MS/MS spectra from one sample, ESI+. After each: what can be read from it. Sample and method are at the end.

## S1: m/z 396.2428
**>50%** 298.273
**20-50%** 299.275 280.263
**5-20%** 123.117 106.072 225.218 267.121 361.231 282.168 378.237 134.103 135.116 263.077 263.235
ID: Ion formula probably C18H38NO6S+. Confidence 0.58. It comes off at 5.0 min.
Candidates for C18H37NO6S [M+H]+, with the chance of each: CCCCCCCCCCCC=CCC(OS(=O)(=O)O)C(O)C(N)CO: 0.18; CC(C)CCCCCCCCC=CCC(OS(=O)(=O)O)C(O)C(N)CO: 0.11; other: 0.71
Assigned peaks: m/z 123.117 C9H15+; m/z 135.116 C10H15+; m/z 225.218 C15H29O+; m/z 282.168 C15H24NO4+; m/z 298.273 C18H36NO2+

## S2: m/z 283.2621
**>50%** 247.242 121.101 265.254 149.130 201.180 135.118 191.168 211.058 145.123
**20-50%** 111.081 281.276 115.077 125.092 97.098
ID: Ion formula probably C18H35O2+. Some main peaks are unassigned, so the spectrum may be mixed. It comes off at 0.6 min.

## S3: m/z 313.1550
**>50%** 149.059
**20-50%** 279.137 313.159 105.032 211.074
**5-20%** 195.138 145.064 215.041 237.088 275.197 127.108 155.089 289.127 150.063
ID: Ion formula probably C18H21N2O3+. Confidence 0.60. It comes off at 3.3 min.
Assigned peaks: m/z 105.032 C7H5O+; m/z 145.064 C10H9O+; m/z 149.059 C9H9O2+; m/z 211.074 C14H11O2+; m/z 237.088 C16H13O2+

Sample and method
Source: Homo sapiens
Instrument: maXis
Preparation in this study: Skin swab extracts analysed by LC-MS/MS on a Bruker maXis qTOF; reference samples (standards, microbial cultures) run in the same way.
Material: skin swab
Data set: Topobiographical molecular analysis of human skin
